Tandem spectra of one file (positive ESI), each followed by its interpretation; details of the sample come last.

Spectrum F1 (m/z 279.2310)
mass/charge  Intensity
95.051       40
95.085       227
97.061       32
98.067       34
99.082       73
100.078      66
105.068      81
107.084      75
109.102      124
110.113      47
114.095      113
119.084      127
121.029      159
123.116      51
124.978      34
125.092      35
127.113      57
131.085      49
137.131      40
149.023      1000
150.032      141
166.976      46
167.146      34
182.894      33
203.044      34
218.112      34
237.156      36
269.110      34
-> Ion formula probably C18H31O2+. Some main peaks are unassigned, so the spectrum may be mixed. RT = 732 s

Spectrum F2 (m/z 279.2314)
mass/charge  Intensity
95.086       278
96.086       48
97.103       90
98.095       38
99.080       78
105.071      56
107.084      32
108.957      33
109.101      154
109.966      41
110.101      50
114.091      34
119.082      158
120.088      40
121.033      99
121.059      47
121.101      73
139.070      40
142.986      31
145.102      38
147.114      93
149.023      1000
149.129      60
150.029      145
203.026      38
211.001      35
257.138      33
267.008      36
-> Ion formula probably C18H31O2+. Some main peaks are unassigned, so the spectrum may be mixed. RT = 733 s

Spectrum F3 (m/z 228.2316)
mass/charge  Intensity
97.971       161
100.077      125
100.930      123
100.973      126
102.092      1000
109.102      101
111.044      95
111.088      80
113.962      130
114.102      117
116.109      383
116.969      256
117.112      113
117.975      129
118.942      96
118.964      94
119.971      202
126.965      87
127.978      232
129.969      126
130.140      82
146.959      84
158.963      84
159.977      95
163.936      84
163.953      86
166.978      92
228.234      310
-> Ion formula probably C14H30NO+. RT = 734 s

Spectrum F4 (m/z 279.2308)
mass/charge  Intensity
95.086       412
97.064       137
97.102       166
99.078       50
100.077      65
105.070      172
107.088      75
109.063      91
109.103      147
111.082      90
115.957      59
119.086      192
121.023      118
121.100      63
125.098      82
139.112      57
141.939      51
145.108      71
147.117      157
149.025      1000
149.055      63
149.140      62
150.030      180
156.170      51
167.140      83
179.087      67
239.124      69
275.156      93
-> Ion formula probably C18H31O2+. This scan alone may not settle the call. RT = 734 s.
Peak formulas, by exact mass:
95.086 = C7H11+ (loss of C11H20O2)
97.064 = C6H9O+ (loss of C12H22O)
97.102 = C7H13+ (loss of C11H18O2)
105.070 = C8H9+ (loss of C10H22O2)
109.063 = C7H9O+ (loss of C11H22O)
109.103 = C8H13+ (loss of C10H18O2)
111.082 = C7H11O+ (loss of C11H20O)
119.086 = C9H11+ (loss of C9H20O2)
121.100 = C9H13+ (loss of C9H18O2)
125.098 = C8H13O+ (loss of C10H18O)
139.112 = C9H15O+ (loss of C9H16O)
147.117 = C11H15+ (loss of C7H16O2)

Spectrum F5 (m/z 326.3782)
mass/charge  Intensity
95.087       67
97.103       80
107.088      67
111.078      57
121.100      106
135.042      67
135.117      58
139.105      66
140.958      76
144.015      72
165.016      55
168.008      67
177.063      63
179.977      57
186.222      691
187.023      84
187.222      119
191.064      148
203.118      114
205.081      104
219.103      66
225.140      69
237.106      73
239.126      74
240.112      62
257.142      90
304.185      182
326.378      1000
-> [M]+ of C22H48N; a weak lead is Didecyl-dimethylammonium, CCCCCCCCCC[N+](C)(C)CCCCCCCCCC or something close to it. RT = 736 s

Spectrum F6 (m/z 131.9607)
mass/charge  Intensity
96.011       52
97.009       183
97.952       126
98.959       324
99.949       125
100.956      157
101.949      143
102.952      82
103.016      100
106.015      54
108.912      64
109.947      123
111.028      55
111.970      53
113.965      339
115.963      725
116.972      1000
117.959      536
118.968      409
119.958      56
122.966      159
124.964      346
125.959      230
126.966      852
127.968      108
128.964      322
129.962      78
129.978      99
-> Likely inorganic or metal-containing ion. RT = 744 s

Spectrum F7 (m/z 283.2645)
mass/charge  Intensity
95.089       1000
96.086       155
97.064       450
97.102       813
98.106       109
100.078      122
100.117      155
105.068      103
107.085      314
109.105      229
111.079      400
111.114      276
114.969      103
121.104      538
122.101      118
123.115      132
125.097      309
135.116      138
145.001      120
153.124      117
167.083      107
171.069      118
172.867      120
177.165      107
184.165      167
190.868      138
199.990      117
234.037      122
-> Ion formula probably C18H35O2+. Some main peaks are unassigned, so the spectrum may be mixed. RT = 744 s

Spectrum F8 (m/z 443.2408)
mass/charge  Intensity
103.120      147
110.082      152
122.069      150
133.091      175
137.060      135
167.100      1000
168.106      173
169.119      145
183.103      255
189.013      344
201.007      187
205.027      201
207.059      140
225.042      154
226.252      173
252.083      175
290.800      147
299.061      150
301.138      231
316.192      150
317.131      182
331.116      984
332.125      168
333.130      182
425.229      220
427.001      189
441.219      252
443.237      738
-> Ion formula probably C25H34F2NaO3+. This scan alone may not settle the call. Some main peaks are unassigned, so the spectrum may be mixed. RT = 745 s

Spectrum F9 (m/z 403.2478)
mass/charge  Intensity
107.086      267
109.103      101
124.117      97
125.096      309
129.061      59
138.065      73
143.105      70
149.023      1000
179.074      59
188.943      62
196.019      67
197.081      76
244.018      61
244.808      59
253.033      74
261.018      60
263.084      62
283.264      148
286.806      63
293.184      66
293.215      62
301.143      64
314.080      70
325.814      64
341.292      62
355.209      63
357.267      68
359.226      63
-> Ion formula probably C24H35O5+. RT = 749 s.
Peak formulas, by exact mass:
107.086 = C8H11+
109.103 = C8H13+
125.096 = C8H13O+
149.023 = C8H5O3+
197.081 = C10H13O4+
301.143 = C18H21O4+ (loss of C6H14O)
359.226 = C22H31O4+ (loss of C2H4O)

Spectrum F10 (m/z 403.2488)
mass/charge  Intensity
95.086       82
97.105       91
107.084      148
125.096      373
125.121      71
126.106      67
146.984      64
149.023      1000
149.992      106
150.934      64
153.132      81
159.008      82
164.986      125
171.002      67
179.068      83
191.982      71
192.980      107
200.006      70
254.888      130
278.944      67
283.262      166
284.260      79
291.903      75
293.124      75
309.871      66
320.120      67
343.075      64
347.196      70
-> Ion formula probably C24H35O5+. RT = 750 s.
Peak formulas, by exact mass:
95.086 = C7H11+
107.084 = C8H11+
125.096 = C8H13O+
149.023 = C8H5O3+

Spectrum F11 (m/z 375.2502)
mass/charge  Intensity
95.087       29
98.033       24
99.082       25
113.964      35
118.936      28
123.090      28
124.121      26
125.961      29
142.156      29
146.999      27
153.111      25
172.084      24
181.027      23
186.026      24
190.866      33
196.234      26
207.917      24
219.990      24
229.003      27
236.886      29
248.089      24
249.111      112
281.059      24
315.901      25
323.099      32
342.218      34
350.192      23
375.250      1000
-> Ion formula probably C21H36NaO4+. Another ion of the same compound would help confirm this. RT = 752 s

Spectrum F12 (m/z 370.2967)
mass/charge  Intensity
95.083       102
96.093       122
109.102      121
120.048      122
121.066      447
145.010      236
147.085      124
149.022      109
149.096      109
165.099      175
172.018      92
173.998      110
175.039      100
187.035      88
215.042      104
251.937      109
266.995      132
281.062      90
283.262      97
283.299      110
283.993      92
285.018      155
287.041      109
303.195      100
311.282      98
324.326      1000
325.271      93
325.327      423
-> Ion formula probably C21H40NO4+. This scan alone may not settle the call. Some main peaks are unassigned, so the spectrum may be mixed. RT = 753 s

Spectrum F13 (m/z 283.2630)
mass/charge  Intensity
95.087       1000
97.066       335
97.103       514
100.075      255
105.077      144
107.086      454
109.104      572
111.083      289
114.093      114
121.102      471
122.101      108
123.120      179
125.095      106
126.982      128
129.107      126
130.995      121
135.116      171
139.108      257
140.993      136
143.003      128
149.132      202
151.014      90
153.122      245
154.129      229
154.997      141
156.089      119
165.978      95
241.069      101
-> Composition C18H35O2+; not identified further. Some main peaks are unassigned, so the spectrum may be mixed. RT = 754 s

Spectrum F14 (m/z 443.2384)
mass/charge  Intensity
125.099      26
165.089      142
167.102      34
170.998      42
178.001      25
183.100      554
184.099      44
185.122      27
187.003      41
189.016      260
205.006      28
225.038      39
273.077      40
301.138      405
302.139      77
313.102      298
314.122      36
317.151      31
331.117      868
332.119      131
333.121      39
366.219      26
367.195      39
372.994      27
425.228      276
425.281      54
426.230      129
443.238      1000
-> Ion formula probably C25H34F2NaO3+. This scan alone may not settle the call. RT = 755 s.
Peak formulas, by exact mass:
225.038 = C11H7F2O3+
313.102 = C17H16F2NaO2+ (loss of C8H18O)
425.228 = C25H32F2NaO2+ (loss of H2O)
443.238 = C25H34F2NaO3+ (precursor)

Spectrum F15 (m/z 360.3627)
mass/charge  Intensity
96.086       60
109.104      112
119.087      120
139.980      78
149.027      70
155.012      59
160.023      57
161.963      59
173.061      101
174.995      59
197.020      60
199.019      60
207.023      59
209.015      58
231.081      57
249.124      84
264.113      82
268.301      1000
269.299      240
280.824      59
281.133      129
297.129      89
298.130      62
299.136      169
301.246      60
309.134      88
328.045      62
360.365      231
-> [M]+ of C25H46N; a weak lead is Cetalkonium, CCCCCCCCCCCCCCCC[N+](C)(C)Cc1ccccc1 or something close to it. Class: Benzene and substituted derivatives. RT = 757 s.
Peak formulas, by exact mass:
119.087 = C9H11+
268.301 = C18H38N+ (loss of C7H8)
360.365 = C25H46N+ (precursor)
Structure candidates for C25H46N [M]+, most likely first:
Cetalkonium, CCCCCCCCCCCCCCCC[N+](C)(C)Cc1ccccc1, p=0.57
benzyl-diethyl-tetradecylazanium, CCCCCCCCCCCCCC[N+](CC)(CC)Cc1ccccc1, p=0.03
not listed, p=0.40

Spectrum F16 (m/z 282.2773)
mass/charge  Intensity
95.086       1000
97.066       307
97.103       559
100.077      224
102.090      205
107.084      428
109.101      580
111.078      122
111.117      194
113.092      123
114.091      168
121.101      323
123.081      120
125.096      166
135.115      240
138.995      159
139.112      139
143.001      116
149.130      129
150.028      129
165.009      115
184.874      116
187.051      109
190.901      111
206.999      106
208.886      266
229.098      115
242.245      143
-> Ion formula probably C18H36NO+. This scan alone may not settle the call. RT = 758 s.
Peak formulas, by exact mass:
95.086 = C7H11+ (loss of C11H25NO)
97.066 = C6H9O+ (loss of C12H27N)
97.103 = C7H13+ (loss of C11H23NO)
100.077 = C5H10NO+ (loss of C13H26)
102.090 = C5H12NO+ (loss of C13H24)
107.084 = C8H11+ (loss of C10H25NO)
109.101 = C8H13+ (loss of C10H23NO)
111.117 = C8H15+ (loss of C10H21NO)
114.091 = C6H12NO+ (loss of C12H24)
121.101 = C9H13+ (loss of C9H23NO)
123.081 = C8H11O+ (loss of C10H25N)
125.096 = C8H13O+ (loss of C10H23N)
139.112 = C9H15O+ (loss of C9H21N)

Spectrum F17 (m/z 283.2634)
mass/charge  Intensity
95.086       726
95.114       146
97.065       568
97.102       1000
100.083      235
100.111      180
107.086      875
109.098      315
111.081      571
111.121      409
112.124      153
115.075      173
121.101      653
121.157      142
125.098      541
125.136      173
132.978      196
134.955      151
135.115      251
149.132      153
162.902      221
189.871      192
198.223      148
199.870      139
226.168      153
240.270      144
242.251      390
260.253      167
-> Composition C18H35O2+; not identified further. Some main peaks are unassigned, so the spectrum may be mixed. RT = 759 s

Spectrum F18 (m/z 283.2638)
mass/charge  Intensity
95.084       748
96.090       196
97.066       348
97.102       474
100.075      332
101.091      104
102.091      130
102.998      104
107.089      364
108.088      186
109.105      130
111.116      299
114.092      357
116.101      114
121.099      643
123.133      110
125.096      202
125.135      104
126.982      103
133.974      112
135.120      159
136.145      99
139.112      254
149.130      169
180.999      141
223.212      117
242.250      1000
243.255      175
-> Ion formula probably C18H35O2+. Some main peaks are unassigned, so the spectrum may be mixed. RT = 760 s

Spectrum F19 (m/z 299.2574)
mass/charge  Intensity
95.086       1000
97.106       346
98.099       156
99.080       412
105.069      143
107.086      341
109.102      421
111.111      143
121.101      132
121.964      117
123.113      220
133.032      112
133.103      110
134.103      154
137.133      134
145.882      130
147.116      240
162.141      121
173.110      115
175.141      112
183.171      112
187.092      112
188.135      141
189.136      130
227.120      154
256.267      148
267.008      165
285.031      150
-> Ion formula probably C18H35O3+. Some main peaks are unassigned, so the spectrum may be mixed. RT = 761 s

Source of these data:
Organism or sample type: Penicillium solitum
Mass spectrometer: compact
Preparation in this study: Cultures grown on Cheese Curd Agar, extracted with acetonitrile, analysed by LC-MS/MS on a Bruker compact instrument.
Method: LC-MS/MS, Bruker compact
Medium: Cheese Curd Agar
Genotype: wild type
Extract: acetonitrile
Data set: 20200304 WT laeA P.solitum extracts
